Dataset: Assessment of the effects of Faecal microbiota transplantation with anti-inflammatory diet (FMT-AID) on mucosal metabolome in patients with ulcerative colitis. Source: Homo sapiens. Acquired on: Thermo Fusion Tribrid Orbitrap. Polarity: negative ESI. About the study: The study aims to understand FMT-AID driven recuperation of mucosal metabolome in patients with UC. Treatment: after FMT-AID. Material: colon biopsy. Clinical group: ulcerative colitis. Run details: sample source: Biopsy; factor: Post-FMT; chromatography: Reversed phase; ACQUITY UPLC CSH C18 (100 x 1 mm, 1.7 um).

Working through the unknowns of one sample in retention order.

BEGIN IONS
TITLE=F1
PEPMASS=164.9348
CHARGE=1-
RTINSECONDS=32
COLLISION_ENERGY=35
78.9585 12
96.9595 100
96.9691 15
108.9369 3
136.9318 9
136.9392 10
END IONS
Reads as inorganic or metal-containing ion.

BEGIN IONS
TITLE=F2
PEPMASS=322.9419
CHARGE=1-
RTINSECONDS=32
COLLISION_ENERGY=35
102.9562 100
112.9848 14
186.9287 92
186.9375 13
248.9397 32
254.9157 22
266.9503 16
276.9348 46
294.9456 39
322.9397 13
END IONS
Reads as inorganic or metal-containing ion.

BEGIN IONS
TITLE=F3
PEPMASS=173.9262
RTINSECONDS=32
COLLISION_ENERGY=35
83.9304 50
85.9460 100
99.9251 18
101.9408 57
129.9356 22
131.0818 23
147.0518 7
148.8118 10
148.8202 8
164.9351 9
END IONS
Reads as inorganic or metal-containing ion.

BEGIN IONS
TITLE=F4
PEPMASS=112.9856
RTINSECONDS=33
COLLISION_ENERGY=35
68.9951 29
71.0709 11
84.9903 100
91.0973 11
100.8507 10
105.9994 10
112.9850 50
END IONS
Ion C2F3O2-, likely [M-H]- of C2HF3O2; structure open. A better scan would help confirm this.
Chance of each structure for C2HF3O2 [M-H]-: Trifluoroacetic acid, O=C(O)C(F)(F)F 37%; 2,2-difluoro-2-hydroxyacetyl fluoride, O=C(F)C(O)(F)F 16%; fluoro 2,2-difluoroacetate, O=C(OF)C(F)F 6%; something else 41%
Fragment ions: m/z 112.9850 C2F3O2- precursor; m/z 84.9903 CF3O- loss of CO; m/z 68.9951 CF3- loss of CO2

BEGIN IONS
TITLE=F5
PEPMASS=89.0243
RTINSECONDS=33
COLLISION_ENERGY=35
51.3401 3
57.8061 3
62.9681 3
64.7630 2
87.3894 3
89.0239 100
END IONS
Ion formula C3H5O3-; adduct and structure open. A better scan would help confirm this.

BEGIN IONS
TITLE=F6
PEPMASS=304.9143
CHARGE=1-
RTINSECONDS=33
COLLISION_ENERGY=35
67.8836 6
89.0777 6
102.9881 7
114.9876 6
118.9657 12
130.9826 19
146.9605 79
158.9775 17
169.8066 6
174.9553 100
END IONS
Reads as inorganic or metal-containing ion.

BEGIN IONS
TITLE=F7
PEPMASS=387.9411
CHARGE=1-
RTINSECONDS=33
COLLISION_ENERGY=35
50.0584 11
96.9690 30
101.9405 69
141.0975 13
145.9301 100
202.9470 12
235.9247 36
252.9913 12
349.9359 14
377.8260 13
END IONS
Reads as inorganic or metal-containing ion. The spectrum may be mixed.

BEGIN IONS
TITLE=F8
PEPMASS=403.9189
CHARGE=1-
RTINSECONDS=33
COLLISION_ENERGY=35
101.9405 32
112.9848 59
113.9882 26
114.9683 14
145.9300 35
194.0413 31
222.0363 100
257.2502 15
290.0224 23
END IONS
Reads as inorganic or metal-containing ion. A better scan would help confirm this.
